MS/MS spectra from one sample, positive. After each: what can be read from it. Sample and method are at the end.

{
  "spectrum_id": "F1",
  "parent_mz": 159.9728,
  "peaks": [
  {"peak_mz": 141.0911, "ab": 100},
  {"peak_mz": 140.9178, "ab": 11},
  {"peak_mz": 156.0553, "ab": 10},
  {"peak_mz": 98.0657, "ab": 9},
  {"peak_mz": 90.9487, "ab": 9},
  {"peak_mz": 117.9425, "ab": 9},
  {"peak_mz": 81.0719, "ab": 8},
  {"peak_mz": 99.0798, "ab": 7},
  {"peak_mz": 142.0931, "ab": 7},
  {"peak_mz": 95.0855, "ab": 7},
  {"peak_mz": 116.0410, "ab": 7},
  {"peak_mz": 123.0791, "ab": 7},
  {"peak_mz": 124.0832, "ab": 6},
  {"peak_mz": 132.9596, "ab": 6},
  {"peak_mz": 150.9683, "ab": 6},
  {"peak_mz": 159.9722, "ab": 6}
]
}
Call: Formula: undetermined. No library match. RT 1.1 min.

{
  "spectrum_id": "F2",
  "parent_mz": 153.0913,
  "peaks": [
  {"peak_mz": 95.0485, "ab": 100, "ion": "C6H7O+ loss of C3H6O"},
  {"peak_mz": 125.0918, "ab": 19},
  {"peak_mz": 110.0294, "ab": 18},
  {"peak_mz": 153.0913, "ab": 17, "ion": "C9H13O2+ precursor"},
  {"peak_mz": 93.0693, "ab": 15, "ion": "C7H9+ loss of C2H4O2"},
  {"peak_mz": 109.1022, "ab": 13},
  {"peak_mz": 125.0648, "ab": 10},
  {"peak_mz": 83.0494, "ab": 10, "ion": "C5H7O+ loss of C4H6O"},
  {"peak_mz": 139.0390, "ab": 10},
  {"peak_mz": 126.0897, "ab": 9},
  {"peak_mz": 145.0631, "ab": 9},
  {"peak_mz": 99.0439, "ab": 9, "ion": "C5H7O2+ loss of C4H6"},
  {"peak_mz": 149.0441, "ab": 9},
  {"peak_mz": 110.9730, "ab": 8},
  {"peak_mz": 129.0385, "ab": 7},
  {"peak_mz": 131.9645, "ab": 7},
  {"peak_mz": 135.0889, "ab": 7},
  {"peak_mz": 109.0159, "ab": 6}
]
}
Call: Likely formula C9H12O2 ([M+H]+, ion C9H13O2+). Estimated probability 0.85. RT 2.0 min.
Ranked candidates for C9H12O2 [M+H]+: Cumene hydroperoxide, CC(C)(OO)c1ccccc1 (0.13) | other (0.87)

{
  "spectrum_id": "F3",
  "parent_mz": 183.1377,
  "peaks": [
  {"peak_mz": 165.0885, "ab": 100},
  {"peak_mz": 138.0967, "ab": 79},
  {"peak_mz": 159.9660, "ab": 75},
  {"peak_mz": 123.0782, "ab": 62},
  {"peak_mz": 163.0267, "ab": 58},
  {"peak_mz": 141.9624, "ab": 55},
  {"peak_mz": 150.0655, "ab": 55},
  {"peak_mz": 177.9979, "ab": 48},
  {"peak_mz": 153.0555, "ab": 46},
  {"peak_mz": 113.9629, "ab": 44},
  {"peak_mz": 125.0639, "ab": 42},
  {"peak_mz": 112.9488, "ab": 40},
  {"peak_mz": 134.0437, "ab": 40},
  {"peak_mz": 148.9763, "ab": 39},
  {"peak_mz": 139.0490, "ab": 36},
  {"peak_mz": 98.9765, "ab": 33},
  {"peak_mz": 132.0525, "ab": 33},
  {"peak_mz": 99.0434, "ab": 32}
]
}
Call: Best ion formula, uncertain: C11H19O2+. Much of the strong signal is not assigned to this ion. RT 2.0 min.

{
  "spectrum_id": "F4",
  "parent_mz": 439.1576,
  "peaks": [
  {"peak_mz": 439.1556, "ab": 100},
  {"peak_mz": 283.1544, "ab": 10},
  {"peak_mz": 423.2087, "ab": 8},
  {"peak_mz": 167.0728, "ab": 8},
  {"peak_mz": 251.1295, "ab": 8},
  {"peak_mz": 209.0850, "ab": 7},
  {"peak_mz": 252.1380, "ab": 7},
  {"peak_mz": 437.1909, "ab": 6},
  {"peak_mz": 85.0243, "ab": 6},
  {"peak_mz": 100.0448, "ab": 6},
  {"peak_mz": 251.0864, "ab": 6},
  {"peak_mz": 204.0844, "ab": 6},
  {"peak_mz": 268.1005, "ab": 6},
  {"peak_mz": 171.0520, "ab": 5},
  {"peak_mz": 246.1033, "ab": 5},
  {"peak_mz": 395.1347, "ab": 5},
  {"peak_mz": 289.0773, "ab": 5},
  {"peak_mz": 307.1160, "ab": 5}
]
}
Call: Best ion formula, uncertain: C19H28NaO10+. Another ion of the same compound would help confirm this. RT 2.3 min.

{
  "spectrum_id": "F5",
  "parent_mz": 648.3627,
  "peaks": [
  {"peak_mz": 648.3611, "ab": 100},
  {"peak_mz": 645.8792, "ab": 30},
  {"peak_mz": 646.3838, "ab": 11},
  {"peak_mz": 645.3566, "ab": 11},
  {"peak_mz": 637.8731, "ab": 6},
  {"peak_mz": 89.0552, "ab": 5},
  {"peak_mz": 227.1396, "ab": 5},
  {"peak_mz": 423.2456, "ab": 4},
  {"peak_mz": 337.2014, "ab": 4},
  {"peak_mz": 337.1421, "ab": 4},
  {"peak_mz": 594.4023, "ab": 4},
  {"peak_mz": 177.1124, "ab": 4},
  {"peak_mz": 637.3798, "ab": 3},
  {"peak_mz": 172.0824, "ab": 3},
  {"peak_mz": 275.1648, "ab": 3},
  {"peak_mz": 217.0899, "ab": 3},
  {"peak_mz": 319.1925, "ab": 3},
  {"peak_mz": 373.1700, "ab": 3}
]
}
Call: Formula: undetermined. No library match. RT 3.5 min.

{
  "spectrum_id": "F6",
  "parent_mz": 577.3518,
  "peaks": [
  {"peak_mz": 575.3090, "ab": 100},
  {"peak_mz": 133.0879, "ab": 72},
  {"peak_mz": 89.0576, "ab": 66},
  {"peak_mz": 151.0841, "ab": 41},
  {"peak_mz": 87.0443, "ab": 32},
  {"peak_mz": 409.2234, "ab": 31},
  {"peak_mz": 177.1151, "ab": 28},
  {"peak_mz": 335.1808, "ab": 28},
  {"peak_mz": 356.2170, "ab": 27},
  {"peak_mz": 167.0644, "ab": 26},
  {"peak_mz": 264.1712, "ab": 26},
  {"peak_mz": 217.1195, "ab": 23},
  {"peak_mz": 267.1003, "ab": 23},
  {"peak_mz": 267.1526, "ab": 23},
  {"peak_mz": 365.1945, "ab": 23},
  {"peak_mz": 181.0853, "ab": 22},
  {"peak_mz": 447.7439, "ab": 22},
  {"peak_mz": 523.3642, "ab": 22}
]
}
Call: Small ions: 87.0443 C4H7O2+. Formula: undetermined. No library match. RT 3.9 min.

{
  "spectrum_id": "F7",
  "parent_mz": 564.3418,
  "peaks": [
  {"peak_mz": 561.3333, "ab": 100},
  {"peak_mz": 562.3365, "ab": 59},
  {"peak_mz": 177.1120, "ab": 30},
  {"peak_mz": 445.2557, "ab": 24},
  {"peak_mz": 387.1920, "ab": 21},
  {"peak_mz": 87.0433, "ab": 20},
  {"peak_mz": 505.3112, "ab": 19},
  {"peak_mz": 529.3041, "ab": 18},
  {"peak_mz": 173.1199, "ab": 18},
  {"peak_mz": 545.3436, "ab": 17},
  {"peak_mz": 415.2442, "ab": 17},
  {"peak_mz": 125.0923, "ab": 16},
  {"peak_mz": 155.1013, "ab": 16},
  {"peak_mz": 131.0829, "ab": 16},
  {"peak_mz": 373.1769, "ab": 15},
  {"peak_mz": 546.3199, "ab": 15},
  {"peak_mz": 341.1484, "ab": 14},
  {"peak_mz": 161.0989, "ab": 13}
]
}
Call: Neutral losses: H2O + NH3 to 529.3041. Small ions: 87.0433 C4H7O2+. Formula: undetermined. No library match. RT 4.6 min.

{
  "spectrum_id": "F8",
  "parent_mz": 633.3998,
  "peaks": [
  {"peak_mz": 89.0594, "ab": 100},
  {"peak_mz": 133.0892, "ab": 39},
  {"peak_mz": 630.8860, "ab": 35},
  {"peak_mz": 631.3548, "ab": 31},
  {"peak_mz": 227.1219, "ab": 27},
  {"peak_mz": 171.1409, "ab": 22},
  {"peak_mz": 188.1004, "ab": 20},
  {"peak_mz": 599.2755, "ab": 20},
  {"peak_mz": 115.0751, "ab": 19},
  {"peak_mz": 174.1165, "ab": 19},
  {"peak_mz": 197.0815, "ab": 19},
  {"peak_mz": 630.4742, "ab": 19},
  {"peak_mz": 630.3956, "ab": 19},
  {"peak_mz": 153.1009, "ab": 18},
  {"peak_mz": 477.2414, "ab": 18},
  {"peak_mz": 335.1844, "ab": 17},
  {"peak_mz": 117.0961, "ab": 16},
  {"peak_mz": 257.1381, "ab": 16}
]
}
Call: Best ion formula, uncertain: C36H57O9+. Much of the strong signal is not assigned to this ion. RT 4.8 min.
